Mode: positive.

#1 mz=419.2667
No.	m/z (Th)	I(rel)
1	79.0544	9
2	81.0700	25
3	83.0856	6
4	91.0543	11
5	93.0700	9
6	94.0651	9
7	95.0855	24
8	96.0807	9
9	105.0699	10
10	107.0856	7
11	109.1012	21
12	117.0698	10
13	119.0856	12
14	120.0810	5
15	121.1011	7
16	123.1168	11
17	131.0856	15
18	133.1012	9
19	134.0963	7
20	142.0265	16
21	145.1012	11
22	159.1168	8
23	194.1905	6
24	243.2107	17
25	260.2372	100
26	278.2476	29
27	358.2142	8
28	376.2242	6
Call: Fragments with one fitting formula: 159.1168 C12H15+, 134.0963 C9H12N+, 131.0856 C10H11+, 123.1168 C9H15+, 121.1011 C9H13+, 119.0856 C9H11+, 117.0698 C9H9+, 109.1012 C8H13+, 107.0856 C8H11+, 105.0699 C8H9+, 96.0807 C6H10N+, 95.0855 C7H11+, 94.0651 C6H8N+, 93.0700 C7H9+, 91.0543 C7H7+, 83.0856 C6H11+, 81.0700 C6H9+, 79.0544 C6H7+. Retention time: 504 s.

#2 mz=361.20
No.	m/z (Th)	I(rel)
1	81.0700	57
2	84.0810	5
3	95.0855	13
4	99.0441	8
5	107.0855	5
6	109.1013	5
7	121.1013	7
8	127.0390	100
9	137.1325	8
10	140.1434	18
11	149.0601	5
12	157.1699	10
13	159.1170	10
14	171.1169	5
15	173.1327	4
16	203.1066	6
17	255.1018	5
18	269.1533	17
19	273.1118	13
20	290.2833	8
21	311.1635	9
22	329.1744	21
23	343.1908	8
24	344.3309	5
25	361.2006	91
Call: Fragments with one fitting formula: 159.1170 C12H15+, 157.1699 C9H21N2+, 140.1434 C9H18N+, 137.1325 C10H17+, 127.0390 C6H7O3+, 121.1013 C9H13+, 99.0441 C5H7O2+, 95.0855 C7H11+, 84.0810 C5H10N+, 81.0700 C6H9+. Retention time: 507 s.

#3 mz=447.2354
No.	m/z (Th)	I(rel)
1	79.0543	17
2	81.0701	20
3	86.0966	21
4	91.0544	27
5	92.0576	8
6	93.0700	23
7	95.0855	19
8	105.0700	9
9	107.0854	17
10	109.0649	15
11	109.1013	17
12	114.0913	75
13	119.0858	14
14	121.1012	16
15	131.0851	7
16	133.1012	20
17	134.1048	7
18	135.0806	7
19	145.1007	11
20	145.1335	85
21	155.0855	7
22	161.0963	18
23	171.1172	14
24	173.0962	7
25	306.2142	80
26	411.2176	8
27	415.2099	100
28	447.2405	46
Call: Tentative composition C21H37NO7P+. What was isolated is the M+1 isotope of that ion. Retention time: 507 s.

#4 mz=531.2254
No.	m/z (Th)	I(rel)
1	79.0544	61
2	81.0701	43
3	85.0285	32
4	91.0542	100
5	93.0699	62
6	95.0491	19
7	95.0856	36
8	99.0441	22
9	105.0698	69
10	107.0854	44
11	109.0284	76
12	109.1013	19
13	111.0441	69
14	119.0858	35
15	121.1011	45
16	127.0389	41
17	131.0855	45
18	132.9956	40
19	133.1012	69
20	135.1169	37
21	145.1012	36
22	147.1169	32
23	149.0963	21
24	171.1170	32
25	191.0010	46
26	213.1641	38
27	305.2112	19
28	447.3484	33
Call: Fragments with one fitting formula: 171.1170 C13H15+, 149.0963 C10H13O+, 147.1169 C11H15+, 135.1169 C10H15+, 131.0855 C10H11+, 127.0389 C6H7O3+, 121.1011 C9H13+, 119.0858 C9H11+, 111.0441 C6H7O2+, 109.1013 C8H13+, 109.0284 C6H5O2+, 107.0854 C8H11+, 105.0698 C8H9+, 99.0441 C5H7O2+, 95.0856 C7H11+, 95.0491 C6H7O+, 93.0699 C7H9+, 91.0542 C7H7+, 85.0285 C4H5O2+, 81.0701 C6H9+, 79.0544 C6H7+. Often a marker: 91.0542 (benzyl or tropylium); isomers are possible. Retention time: 508 s.

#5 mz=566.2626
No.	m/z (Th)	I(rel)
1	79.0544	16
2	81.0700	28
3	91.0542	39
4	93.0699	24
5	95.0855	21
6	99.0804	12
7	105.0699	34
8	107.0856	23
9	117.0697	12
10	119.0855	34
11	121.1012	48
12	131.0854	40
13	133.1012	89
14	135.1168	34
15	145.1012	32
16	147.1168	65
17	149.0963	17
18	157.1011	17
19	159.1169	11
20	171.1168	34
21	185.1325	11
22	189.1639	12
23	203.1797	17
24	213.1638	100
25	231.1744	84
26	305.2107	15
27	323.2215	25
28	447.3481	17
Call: Fragments with one fitting formula: 171.1168 C13H15+, 159.1169 C12H15+, 149.0963 C10H13O+, 147.1168 C11H15+, 135.1168 C10H15+, 131.0854 C10H11+, 121.1012 C9H13+, 119.0855 C9H11+, 117.0697 C9H9+, 107.0856 C8H11+, 105.0699 C8H9+, 99.0804 C6H11O+, 95.0855 C7H11+, 93.0699 C7H9+, 91.0542 C7H7+, 81.0700 C6H9+, 79.0544 C6H7+. Often a marker: 91.0542 (benzyl or tropylium); isomers are possible. Retention time: 509 s.

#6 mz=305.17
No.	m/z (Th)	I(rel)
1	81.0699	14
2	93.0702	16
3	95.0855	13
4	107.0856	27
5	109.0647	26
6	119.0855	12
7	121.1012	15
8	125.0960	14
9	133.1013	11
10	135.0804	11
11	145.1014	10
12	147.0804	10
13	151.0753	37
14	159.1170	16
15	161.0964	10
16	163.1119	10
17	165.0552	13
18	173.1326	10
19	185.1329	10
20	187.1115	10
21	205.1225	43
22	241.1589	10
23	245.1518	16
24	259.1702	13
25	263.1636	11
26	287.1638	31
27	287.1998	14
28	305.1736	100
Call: Fragments with one fitting formula: 173.1326 C13H17+, 163.1119 C11H15O+, 159.1170 C12H15+, 135.0804 C9H11O+, 125.0960 C8H13O+, 121.1012 C9H13+, 119.0855 C9H11+, 109.0647 C7H9O+, 107.0856 C8H11+, 95.0855 C7H11+, 93.0702 C7H9+, 81.0699 C6H9+. Retention time: 510 s.

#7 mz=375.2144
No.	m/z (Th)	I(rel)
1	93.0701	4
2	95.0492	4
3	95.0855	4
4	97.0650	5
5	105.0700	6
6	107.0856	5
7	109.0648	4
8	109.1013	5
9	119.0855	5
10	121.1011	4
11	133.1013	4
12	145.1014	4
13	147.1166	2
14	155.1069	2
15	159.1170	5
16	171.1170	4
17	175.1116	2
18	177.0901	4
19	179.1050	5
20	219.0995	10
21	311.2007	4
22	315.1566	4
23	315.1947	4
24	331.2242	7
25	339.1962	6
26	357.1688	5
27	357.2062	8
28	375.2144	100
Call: Fragments with one fitting formula: 171.1170 C13H15+, 159.1170 C12H15+, 155.1069 C9H15O2+, 147.1166 C11H15+, 121.1011 C9H13+, 119.0855 C9H11+, 109.1013 C8H13+, 109.0648 C7H9O+, 107.0856 C8H11+, 105.0700 C8H9+, 97.0650 C6H9O+, 95.0855 C7H11+, 95.0492 C6H7O+, 93.0701 C7H9+. Retention time: 512 s.

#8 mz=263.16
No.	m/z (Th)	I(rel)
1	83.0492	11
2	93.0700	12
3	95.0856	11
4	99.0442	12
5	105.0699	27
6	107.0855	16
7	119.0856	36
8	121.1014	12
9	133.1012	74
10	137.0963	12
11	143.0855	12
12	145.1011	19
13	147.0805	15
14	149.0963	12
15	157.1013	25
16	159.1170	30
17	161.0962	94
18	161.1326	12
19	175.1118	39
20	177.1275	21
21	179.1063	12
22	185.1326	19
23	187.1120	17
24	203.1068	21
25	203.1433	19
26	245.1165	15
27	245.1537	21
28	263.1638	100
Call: Fragments with one fitting formula: 121.1014 C9H13+, 107.0855 C8H11+, 99.0442 C5H7O2+, 95.0856 C7H11+, 93.0700 C7H9+, 83.0492 C5H7O+. Retention time: 512 s.

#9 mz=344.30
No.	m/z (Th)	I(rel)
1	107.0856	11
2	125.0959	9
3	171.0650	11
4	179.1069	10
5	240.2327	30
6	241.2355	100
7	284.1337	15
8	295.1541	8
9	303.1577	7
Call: Fragments with one fitting formula: 125.0959 C8H13O+, 107.0856 C8H11+. Retention time: 513 s.

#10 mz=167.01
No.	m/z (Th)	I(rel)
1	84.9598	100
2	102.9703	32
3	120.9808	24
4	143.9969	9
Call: Probably not a sample metabolite as such: calcium adduct ion, CaC3H8N2O2Na+. Retention time: 515 s.

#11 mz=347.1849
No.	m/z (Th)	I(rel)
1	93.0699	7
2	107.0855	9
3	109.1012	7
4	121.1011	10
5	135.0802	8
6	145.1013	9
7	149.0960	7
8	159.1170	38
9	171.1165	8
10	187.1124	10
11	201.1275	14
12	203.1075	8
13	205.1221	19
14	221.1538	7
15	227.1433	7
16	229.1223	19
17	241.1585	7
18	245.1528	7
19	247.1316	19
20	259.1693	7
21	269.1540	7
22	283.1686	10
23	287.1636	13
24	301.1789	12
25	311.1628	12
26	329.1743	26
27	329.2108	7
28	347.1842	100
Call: Fragments with one fitting formula: 171.1165 C13H15+, 159.1170 C12H15+, 149.0960 C10H13O+, 135.0802 C9H11O+, 121.1011 C9H13+, 109.1012 C8H13+, 107.0855 C8H11+, 93.0699 C7H9+. Retention time: 515 s.

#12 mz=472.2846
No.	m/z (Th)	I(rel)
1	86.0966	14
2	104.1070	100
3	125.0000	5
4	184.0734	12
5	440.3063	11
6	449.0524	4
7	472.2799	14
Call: Fragments with one fitting formula: 104.1070 C5H14NO+, 86.0966 C5H12N+. Often a marker: 104.1070 (choline); isomers are possible. Retention time: 517 s.

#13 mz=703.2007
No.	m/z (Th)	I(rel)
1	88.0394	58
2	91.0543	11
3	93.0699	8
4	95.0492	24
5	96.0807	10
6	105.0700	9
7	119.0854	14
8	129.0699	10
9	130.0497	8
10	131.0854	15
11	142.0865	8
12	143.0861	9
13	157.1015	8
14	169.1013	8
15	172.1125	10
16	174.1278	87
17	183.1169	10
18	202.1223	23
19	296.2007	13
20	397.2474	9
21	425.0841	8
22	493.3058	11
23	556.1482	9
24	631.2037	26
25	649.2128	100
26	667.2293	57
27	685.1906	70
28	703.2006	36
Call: Fragments with one fitting formula: 174.1278 C12H16N+, 172.1125 C12H14N+, 169.1013 C13H13+, 143.0861 C11H11+, 142.0865 C7H12NO2+, 131.0854 C10H11+, 130.0497 C5H8NO3+, 129.0699 C10H9+, 119.0854 C9H11+, 105.0700 C8H9+, 96.0807 C6H10N+, 95.0492 C6H7O+, 93.0699 C7H9+, 91.0543 C7H7+, 88.0394 C3H6NO2+. Retention time: 518 s.

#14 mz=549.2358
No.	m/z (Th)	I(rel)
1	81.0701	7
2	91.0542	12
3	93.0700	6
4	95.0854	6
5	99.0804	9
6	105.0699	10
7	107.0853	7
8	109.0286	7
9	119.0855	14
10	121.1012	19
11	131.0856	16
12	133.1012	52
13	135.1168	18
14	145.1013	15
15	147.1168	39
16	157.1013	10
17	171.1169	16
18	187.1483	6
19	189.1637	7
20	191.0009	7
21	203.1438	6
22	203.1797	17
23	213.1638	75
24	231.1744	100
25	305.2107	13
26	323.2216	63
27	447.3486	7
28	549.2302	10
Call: Fragments with one fitting formula: 171.1169 C13H15+, 147.1168 C11H15+, 135.1168 C10H15+, 131.0856 C10H11+, 121.1012 C9H13+, 119.0855 C9H11+, 109.0286 C6H5O2+, 107.0853 C8H11+, 105.0699 C8H9+, 99.0804 C6H11O+, 95.0854 C7H11+, 93.0700 C7H9+, 91.0542 C7H7+, 81.0701 C6H9+. Retention time: 519 s.

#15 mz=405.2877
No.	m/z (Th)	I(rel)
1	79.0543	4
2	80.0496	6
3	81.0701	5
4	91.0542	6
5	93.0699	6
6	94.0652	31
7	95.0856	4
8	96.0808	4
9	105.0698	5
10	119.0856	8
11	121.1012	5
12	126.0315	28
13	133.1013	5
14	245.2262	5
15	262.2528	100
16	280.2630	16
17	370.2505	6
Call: Fragments with one fitting formula: 119.0856 C9H11+, 105.0698 C8H9+, 94.0652 C6H8N+, 93.0699 C7H9+, 91.0542 C7H7+, 81.0701 C6H9+, 80.0496 C5H6N+. Retention time: 520 s.

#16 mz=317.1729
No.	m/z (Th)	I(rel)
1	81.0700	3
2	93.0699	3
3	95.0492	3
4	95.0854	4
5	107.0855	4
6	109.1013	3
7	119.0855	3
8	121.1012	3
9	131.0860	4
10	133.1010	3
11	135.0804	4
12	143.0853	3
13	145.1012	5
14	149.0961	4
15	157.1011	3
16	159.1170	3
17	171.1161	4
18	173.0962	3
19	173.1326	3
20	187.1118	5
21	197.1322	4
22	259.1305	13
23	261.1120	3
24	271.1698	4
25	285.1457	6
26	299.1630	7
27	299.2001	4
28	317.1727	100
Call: Fragments with one fitting formula: 173.1326 C13H17+, 159.1170 C12H15+, 149.0961 C10H13O+, 143.0853 C11H11+, 135.0804 C9H11O+, 131.0860 C10H11+, 121.1012 C9H13+, 119.0855 C9H11+, 109.1013 C8H13+, 107.0855 C8H11+, 95.0854 C7H11+, 95.0492 C6H7O+, 93.0699 C7H9+, 81.0700 C6H9+. Retention time: 521 s.

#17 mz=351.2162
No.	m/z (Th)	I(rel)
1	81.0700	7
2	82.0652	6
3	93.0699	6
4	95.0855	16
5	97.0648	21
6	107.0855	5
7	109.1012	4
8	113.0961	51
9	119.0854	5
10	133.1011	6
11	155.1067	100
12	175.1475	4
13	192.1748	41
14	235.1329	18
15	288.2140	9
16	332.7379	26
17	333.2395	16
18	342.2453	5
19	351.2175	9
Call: Fragments with one fitting formula: 155.1067 C9H15O2+, 113.0961 C7H13O+, 97.0648 C6H9O+, 95.0855 C7H11+, 93.0699 C7H9+, 82.0652 C5H8N+, 81.0700 C6H9+. Retention time: 521 s.

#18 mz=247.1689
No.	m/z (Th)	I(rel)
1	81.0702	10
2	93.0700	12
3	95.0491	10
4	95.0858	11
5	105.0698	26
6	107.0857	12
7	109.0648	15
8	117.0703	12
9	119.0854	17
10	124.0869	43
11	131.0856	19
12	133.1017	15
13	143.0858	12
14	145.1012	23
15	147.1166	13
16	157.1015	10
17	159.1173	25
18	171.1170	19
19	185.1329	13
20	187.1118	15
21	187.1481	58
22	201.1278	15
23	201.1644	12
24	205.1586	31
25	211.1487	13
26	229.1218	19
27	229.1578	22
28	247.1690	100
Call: Possibly a dimer of the ion at 124.0869. Fragments with one fitting formula: 171.1170 C13H15+, 159.1173 C12H15+, 147.1166 C11H15+, 143.0858 C11H11+, 131.0856 C10H11+, 119.0854 C9H11+, 117.0703 C9H9+, 109.0648 C7H9O+, 107.0857 C8H11+, 105.0698 C8H9+, 95.0858 C7H11+, 95.0491 C6H7O+, 93.0700 C7H9+, 81.0702 C6H9+. Retention time: 526 s.

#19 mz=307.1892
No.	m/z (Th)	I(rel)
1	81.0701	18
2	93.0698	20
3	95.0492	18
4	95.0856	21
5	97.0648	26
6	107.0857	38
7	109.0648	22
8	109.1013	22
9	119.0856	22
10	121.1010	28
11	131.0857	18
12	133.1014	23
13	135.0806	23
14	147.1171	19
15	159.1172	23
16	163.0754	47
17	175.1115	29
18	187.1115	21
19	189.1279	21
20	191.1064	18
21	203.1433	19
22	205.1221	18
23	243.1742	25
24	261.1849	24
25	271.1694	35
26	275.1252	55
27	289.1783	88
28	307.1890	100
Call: Fragments with one fitting formula: 159.1172 C12H15+, 147.1171 C11H15+, 135.0806 C9H11O+, 131.0857 C10H11+, 121.1010 C9H13+, 119.0856 C9H11+, 109.1013 C8H13+, 109.0648 C7H9O+, 107.0857 C8H11+, 97.0648 C6H9O+, 95.0856 C7H11+, 95.0492 C6H7O+, 93.0698 C7H9+, 81.0701 C6H9+. Retention time: 527 s.

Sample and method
Source given for the study: environmental samples
Instrument: Q Exactive
Method: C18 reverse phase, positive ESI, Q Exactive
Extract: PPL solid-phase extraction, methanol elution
Material: seawater dissolved organic matter
Latitude and longitude as deposited: 34.85 N, 121.41 W
Dataset: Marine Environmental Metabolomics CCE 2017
